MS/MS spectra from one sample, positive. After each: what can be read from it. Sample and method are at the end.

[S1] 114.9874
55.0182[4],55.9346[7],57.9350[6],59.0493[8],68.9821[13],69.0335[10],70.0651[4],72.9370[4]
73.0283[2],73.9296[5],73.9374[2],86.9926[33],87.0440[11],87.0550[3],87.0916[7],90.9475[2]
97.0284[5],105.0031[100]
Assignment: Reads as magnesium adduct ion (MgC2H3O4+). Confidence 0.84. Elutes at 154 s.

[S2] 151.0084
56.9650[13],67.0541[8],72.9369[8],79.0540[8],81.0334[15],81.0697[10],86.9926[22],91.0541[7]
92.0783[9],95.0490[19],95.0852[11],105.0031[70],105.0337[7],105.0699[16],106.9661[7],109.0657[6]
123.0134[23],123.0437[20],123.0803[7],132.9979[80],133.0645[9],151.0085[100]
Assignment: Losses from the precursor: H2O to 132.9979, CO to 123.0134, CH2O2 to 105.0031, CH2O2 + H2O to 86.9926. Elutes at 155 s.

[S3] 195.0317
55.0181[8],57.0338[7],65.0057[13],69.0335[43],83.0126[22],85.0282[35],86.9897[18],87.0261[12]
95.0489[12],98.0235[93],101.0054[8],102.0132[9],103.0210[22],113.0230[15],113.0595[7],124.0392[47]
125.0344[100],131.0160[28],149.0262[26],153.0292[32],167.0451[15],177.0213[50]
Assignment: Losses from the precursor: H2O to 177.0213, CH2O2 to 149.0262, CH2O2 + H2O to 131.0160. Small ions: 113.0595 C6H9O2+, 85.0282 C4H5O2+, 69.0335 C4H5O+, 57.0338 C3H5O+, 55.0181 C3H3O+. Elutes at 155 s.

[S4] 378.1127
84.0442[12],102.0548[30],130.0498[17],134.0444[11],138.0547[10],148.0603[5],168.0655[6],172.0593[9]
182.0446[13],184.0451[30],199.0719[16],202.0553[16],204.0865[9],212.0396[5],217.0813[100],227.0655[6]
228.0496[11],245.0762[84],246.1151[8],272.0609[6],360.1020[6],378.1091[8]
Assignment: [M+H]+ of C13H19N3O10; a weak lead is Asp-Glu-Asp, NC(CC(=O)O)C(=O)NC(CCC(=O)O)C(=O)NC(CC(=O)O)C(=O)O or something close to it. Confidence 0.50. Elutes at 156 s.
Assigned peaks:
  360.1020: C13H18N3O9+ loss of H2O
  272.0609: C7H14NO10+ loss of C6H6N2
  245.0762: C9H13N2O6+ loss of C4H7NO4
  228.0496: C9H10NO6+ loss of C4H10N2O4
  227.0655: C9H11N2O5+ loss of C4H9NO5
  217.0813: C8H13N2O5+ loss of C5H7NO5
  212.0396: C5H10NO8+ loss of C8H10N2O2
  204.0865: C8H14NO5+ loss of C5H6N2O5
  202.0553: C4H12NO8+ loss of C9H8N2O2
  199.0719: C8H11N2O4+ loss of C5H9NO6
  184.0451: C4H10NO7+ loss of C9H10N2O3
  182.0446: C8H8NO4+ loss of C5H12N2O6
  172.0593: C7H10NO4+
  168.0655: C8H10NO3+
  148.0603: C5H10NO4+
  138.0547: C7H8NO2+
  134.0444: C4H8NO4+
  130.0498: C5H8NO3+
  102.0548: C4H8NO2+
  84.0442: C4H6NO+
Chance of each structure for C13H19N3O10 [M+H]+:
  Asp-Glu-Asp, NC(CC(=O)O)C(=O)NC(CCC(=O)O)C(=O)NC(CC(=O)O)C(=O)O 50%
  something else 50%

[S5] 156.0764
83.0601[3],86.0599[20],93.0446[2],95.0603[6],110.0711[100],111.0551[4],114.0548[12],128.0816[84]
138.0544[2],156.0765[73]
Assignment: The ion is C6H10N3O2+. Class: Carboxylic acids and derivatives. A better scan would help confirm this. Confidence 0.97. Elutes at 157 s.
Assigned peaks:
  156.0765: C6H10N3O2+ precursor
  128.0816: C5H10N3O+ loss of CO
  114.0548: C5H8NO2+ loss of CH2N2
  110.0711: C5H8N3+ loss of CH2O2
  95.0603: C5H7N2+ loss of CH3NO2
  86.0599: C4H8NO+ loss of C2H2N2O

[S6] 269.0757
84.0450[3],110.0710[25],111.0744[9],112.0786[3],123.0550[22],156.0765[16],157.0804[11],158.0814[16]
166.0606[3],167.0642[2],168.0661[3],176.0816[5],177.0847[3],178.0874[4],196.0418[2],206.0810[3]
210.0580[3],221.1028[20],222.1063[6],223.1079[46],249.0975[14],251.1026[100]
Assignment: Small ions: 158.0814 C7H12NO3+, 123.0550 C6H7N2O+, 110.0710 C5H8N3+. Elutes at 158 s.

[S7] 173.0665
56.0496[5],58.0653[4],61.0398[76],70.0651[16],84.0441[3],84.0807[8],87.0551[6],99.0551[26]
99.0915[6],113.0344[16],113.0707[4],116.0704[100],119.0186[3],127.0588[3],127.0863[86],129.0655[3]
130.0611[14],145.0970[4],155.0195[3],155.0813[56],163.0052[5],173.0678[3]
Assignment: Losses from the precursor: HNCO to 130.0611. Small ions: 116.0704 C5H10NO2+, 113.0344 C4H5N2O2+, 99.0551 C4H7N2O+, 87.0551 C3H7N2O+. Elutes at 158 s.

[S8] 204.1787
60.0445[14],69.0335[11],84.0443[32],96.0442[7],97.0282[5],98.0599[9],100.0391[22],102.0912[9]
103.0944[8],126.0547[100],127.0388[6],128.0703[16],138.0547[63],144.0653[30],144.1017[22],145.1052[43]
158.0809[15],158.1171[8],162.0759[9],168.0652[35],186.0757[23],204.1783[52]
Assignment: Tentative composition C10H23N2O2+. The selected precursor is its M+1 isotope peak. Elutes at 159 s.

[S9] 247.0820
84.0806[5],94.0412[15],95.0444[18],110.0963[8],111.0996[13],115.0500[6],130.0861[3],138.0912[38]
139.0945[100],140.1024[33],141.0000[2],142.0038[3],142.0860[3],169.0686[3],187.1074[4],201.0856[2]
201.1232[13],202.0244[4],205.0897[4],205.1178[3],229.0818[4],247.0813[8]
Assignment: No annotation. Elutes at 161 s.

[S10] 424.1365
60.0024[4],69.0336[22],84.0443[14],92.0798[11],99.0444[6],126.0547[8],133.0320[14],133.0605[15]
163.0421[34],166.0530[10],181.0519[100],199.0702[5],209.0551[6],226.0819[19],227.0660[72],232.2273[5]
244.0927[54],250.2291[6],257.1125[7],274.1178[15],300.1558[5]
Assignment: Small ions: 126.0547 C6H8NO2+, 99.0444 C5H7O2+, 84.0443 C4H6NO+, 69.0336 C4H5O+. Elutes at 161 s.

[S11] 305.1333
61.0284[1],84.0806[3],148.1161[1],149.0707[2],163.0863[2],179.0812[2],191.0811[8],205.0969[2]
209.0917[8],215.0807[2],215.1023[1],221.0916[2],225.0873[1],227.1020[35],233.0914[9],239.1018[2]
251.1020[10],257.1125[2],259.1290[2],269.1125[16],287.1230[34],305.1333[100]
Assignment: [M+H]+ of C12H20N2O7; probably Deoxyfructosazine, OCC(O)C(O)Cc1cnc(C(O)C(O)C(O)CO)cn1 or a near isomer. Class: Diazines. Confidence 0.74. Elutes at 162 s.
Assigned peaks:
  305.1333: C12H21N2O7+ precursor
  287.1230: C12H19N2O6+ loss of H2O
  269.1125: C12H17N2O5+ loss of 2 H2O
  259.1290: C11H19N2O5+ loss of CH2O2
  257.1125: C11H17N2O5+ loss of CH4O2
  251.1020: C12H15N2O4+ loss of 3 H2O
  239.1018: C11H15N2O4+ loss of CH6O3
  233.0914: C12H13N2O3+ loss of H8O4
  227.1020: C10H15N2O4+ loss of C2H6O3
  221.0916: C11H13N2O3+ loss of CH8O4
  215.0807: C12H11N2O2+ loss of H10O5
  209.0917: C10H13N2O3+ loss of C2H8O4
  205.0969: C11H13N2O2+ loss of CH8O5
  191.0811: C10H11N2O2+ loss of C2H10O5
  179.0812: C9H11N2O2+ loss of C3H10O5
  163.0863: C9H11N2O+ loss of C3H10O6
  149.0707: C8H9N2O+ loss of C4H12O6
  84.0806: C5H10N+
Chance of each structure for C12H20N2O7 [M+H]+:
  Deoxyfructosazine, OCC(O)C(O)Cc1cnc(C(O)C(O)C(O)CO)cn1 11%
  OCC(O)C(O)Cc1cncc(C(O)C(O)C(O)CO)n1 11%
  something else 78%

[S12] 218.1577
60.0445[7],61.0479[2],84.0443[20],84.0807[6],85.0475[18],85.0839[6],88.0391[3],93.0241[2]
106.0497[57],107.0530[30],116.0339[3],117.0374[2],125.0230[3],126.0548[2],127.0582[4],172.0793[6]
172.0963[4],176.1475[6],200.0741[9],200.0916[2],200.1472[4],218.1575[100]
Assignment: Losses from the precursor: C2H2O to 176.1475. Small ions: 84.0807 C5H10N+, 60.0445 C2H6NO+. Elutes at 162 s.

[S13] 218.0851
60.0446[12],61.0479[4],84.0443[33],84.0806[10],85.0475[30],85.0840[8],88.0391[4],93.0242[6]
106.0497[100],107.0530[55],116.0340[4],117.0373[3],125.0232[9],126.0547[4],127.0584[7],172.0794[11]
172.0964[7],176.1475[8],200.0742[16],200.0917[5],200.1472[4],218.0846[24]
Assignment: Likely formula C8H12N2O5 ([M+H]+, ion C8H13N2O5+). Class: Carboxylic acids and derivatives. The selected precursor is its M+1 isotope peak. Confidence 0.81. Elutes at 162 s.

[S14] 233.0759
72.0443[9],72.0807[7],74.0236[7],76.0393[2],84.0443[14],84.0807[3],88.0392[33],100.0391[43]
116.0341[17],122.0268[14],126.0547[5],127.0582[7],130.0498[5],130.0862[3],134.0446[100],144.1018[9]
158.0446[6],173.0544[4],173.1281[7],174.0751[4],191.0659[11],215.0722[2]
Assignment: Likely formula C8H12N2O6 ([M+H]+, ion C8H13N2O6+). Class: Carboxylic acids and derivatives. Confidence 0.87. Elutes at 163 s.
Assigned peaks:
  191.0659: C6H11N2O5+ loss of C2H2O
  158.0446: C6H8NO4+ loss of C2H5NO2
  134.0446: C4H8NO4+ loss of C4H5NO2
  130.0498: C5H8NO3+ loss of C3H5NO3
  126.0547: C6H8NO2+ loss of C2H5NO4
  116.0341: C4H6NO3+ loss of C4H7NO3
  100.0391: C4H6NO2+ loss of C4H7NO4
  88.0392: C3H6NO2+ loss of C5H7NO4
  84.0443: C4H6NO+ loss of C4H7NO5
  74.0236: C2H4NO2+ loss of C6H9NO4
  72.0807: C4H10N+ loss of C4H3NO6
  72.0443: C3H6NO+ loss of C5H7NO5
Chance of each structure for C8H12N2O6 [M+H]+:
  2-[(2-acetamidoacetyl)amino]butanedioic acid, CC(=O)NCC(=O)NC(CC(=O)O)C(=O)O 33%
  NC(=O)CCC(=O)NC(CC(=O)O)C(=O)O (in silico) 4%
  something else 63%

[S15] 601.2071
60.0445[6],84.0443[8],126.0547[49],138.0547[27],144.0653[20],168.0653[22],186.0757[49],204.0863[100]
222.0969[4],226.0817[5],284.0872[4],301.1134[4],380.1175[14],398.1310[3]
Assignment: [M+H]+ of C22H36N2O17; a weak lead is beta-GlcpNAc-(1->4)-GlcpA-(1->3)-GlcpNAc, CC(=O)NC1C(OC2C(C(=O)O)OC(OC3C(O)C(CO)OC(O)C3NC(C)=O)C(O)C2O)OC(CO)C(O)C1O or something close to it. Class: Organooxygen compounds. Confidence 0.52. Elutes at 163 s.
Assigned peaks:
  380.1175: C14H22NO11+
  204.0863: C8H14NO5+
  186.0757: C8H12NO4+
  168.0653: C8H10NO3+
  144.0653: C6H10NO3+
  138.0547: C7H8NO2+
  126.0547: C6H8NO2+
  84.0443: C4H6NO+
  60.0445: C2H6NO+

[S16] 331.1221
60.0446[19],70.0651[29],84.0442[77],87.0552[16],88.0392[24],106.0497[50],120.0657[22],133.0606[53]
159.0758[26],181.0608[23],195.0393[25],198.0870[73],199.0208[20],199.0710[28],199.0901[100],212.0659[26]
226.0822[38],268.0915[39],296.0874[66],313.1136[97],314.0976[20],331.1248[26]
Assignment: Small ions: 159.0758 C6H11N2O3+, 120.0657 C4H10NO3+, 106.0497 C3H8NO3+, 88.0392 C3H6NO2+, 87.0552 C3H7N2O+, 84.0442 C4H6NO+, 70.0651 C4H8N+, 60.0446 C2H6NO+. Elutes at 163 s.

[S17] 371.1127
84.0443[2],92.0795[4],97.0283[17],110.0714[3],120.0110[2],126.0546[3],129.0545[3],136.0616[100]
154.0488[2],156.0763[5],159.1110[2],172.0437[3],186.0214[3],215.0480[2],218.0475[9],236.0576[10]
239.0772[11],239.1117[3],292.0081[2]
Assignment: [M+H]+ of C13H18N6O5S; best candidate, uncertain: s-adenosyl-l-cysteine, Nc1ncnc2c1ncn2C1OC(CSCC(N)C(=O)O)C(O)C1O. Class: 5'-deoxyribonucleosides. Confidence 0.70. Elutes at 163 s.
Assigned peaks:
  239.0772: C9H11N4O4+ loss of C4H8N2OS
  236.0576: C8H14NO5S+ loss of C5H5N5
  218.0475: C8H12NO4S+ loss of C5H7N5O
  156.0763: C6H10N3O2+
  136.0616: C5H6N5+
  97.0283: C5H5O2+
Chance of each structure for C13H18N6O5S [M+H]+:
  s-adenosyl-l-cysteine, Nc1ncnc2c1ncn2C1OC(CSCC(N)C(=O)O)C(O)C1O 70%
  something else 30%

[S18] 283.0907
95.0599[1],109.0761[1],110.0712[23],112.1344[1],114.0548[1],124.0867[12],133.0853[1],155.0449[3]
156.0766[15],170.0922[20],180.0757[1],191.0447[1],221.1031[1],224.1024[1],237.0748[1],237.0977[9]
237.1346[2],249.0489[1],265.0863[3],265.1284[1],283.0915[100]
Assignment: Small ions: 155.0449 C6H7N2O3+, 124.0867 C6H10N3+, 110.0712 C5H8N3+. Elutes at 167 s.

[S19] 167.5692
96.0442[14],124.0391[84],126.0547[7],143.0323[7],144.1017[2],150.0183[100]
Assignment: Unassigned. Elutes at 167 s.

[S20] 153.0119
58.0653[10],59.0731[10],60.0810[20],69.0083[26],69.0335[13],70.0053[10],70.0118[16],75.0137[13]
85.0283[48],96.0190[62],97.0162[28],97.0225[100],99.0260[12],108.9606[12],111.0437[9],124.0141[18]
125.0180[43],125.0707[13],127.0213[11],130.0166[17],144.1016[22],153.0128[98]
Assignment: Tentative composition C5H2N3O3+. The selected precursor is its M+1 isotope peak. Elutes at 168 s.

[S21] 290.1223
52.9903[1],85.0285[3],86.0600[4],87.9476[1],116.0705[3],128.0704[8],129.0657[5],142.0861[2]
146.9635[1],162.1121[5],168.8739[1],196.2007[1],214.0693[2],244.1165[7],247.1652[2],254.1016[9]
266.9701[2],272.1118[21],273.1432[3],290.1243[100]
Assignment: Tentative composition C12H20NO7+. Confidence 0.79. Elutes at 169 s.
Assigned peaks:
  290.1243: C12H20NO7+ precursor
  272.1118: C12H18NO6+ loss of H2O
  254.1016: C12H16NO5+ loss of 2 H2O
  162.1121: C7H16NO3+ loss of C5H4O4
  142.0861: C7H12NO2+ loss of C5H8O5
  128.0704: C6H10NO2+ loss of C6H10O5
  116.0705: C5H10NO2+ loss of C7H10O5
  86.0600: C4H8NO+
  85.0285: C4H5O2+

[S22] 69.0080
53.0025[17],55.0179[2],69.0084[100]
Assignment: Tentative composition C2HN2O+. Possibly formed in the source. Elutes at 169 s.

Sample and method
Sample origin: Homo sapiens
This injection: material: meconium; method: LC-MS/MS positive, data-dependent MS2 setting IE2
Data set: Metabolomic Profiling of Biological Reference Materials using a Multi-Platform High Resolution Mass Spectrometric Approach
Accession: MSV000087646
